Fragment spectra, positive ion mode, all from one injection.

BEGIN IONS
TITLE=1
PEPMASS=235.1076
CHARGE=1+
235.1077 999 C12H15N2O3+ precursor
217.0973 715 C12H13N2O2+
191.0815 514 C10H11N2O2+
189.1024 120 C11H13N2O+
147.0916 113 C9H11N2+
218.1005 36
161.1074 35 C10H13N2+
173.0706 28
192.0852 22
109.0284 14
139.0755 14
207.1131 13
167.0702 12
145.0761 12
END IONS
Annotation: Tentatively 4-(2-hydroxyethyl)-6,7-dimethyl-1H-quinoxaline-2,3-dione, Cc1cc2[nH]c(=O)c(=O)n(CCO)c2cc1C (C12H14N2O3, [M+H]+). Observed at 2.1 min.
Candidates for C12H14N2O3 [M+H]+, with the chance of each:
- 4-(2-hydroxyethyl)-6,7-dimethyl-1H-quinoxaline-2,3-dione, Cc1cc2[nH]c(=O)c(=O)n(CCO)c2cc1C, p=0.56
- something else, p=0.44

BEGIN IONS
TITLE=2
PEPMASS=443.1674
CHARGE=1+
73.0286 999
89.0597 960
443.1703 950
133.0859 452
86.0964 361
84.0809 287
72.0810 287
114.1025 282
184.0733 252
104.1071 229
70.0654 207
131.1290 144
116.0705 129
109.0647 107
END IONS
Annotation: Tentative formulas, best first: C20H23N6O6+ 0.11. Small ions: 131.1290 C5H15N4+, 116.0705 C5H10NO2+, 104.1071 C5H14NO+, 89.0597 C4H9O2+, 86.0964 C5H12N+, 84.0809 C5H10N+, 73.0286 C3H5O2+, 72.0810 C4H10N+, 70.0654 C4H8N+. Observed at 2.2 min.

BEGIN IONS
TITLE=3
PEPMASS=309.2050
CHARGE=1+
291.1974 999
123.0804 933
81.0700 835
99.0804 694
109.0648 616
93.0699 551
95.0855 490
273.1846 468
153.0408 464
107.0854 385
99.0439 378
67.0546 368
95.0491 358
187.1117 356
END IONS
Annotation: Mass differences fit 2 H2O to 273.1846. Small ions: 107.0854 C8H11+, 95.0855 C7H11+, 93.0699 C7H9+, 81.0700 C6H9+, 67.0546 C5H7+. Observed at 2.2 min.

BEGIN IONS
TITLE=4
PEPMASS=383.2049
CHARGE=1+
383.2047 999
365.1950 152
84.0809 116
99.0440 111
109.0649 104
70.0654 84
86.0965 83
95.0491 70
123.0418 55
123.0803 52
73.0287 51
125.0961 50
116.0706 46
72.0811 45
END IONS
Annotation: Mass differences fit H2O to 365.1950. Small ions: 116.0706 C5H10NO2+, 86.0965 C5H12N+, 84.0809 C5H10N+, 73.0287 C3H5O2+, 72.0811 C4H10N+, 70.0654 C4H8N+. Observed at 2.2 min.

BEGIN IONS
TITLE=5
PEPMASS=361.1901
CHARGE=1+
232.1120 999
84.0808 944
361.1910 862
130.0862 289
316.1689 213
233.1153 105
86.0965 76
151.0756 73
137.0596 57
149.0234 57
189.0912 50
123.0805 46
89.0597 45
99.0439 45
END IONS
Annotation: Tentative formulas, best first: C23H25N2O2+ 0.52; C15H29N4O4S+ 0.12. If right, neutral C23H24N2O2, [M+H]+. If C23H25N2O2+: assigned ions: 316.1689 C22H22NO+, 232.1120 C17H14N+, 189.0912 C12H13O2+, 151.0756 C9H11O2+, 137.0596 C8H9O2+, 130.0862 C6H12NO2+, 123.0805 C8H11O+, 99.0439 C5H7O2+, 86.0965 C5H12N+, 84.0808 C5H10N+. Mass differences fit CH3NO to 316.1689. Observed at 2.2 min.

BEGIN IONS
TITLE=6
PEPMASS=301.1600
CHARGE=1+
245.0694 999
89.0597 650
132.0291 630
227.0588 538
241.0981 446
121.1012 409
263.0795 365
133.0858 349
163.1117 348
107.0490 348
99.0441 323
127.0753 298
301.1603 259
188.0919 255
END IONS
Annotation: Small ions: 121.1012 C9H13+, 89.0597 C4H9O2+. Observed at 2.2 min.

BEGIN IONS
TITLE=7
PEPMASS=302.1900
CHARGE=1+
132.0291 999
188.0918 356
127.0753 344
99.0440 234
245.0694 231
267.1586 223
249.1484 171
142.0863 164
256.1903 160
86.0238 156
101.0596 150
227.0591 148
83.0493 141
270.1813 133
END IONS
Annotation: Small ions: 86.0238 C3H4NO2+, 83.0493 C5H7O+. Observed at 2.2 min.

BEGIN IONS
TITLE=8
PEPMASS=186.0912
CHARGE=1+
91.0542 999 C7H7+
158.0964 388 C11H12N+
85.0285 382
186.0914 329 C12H12NO+ precursor
114.0549 236
126.0549 190
99.0804 129
107.0856 102
153.0548 101
125.0960 93
84.9598 93
95.0855 86
81.0701 63 C6H9+
121.1012 60
END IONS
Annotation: Ion formula probably C12H12NO+. Observed at 2.4 min.

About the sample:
Source given for the study: environmental samples
Mass spectrometer: Q Exactive
Preparation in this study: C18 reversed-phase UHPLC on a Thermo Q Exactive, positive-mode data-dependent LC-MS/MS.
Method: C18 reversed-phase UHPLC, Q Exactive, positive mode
Project: EMP 500 Metabolomics
MassIVE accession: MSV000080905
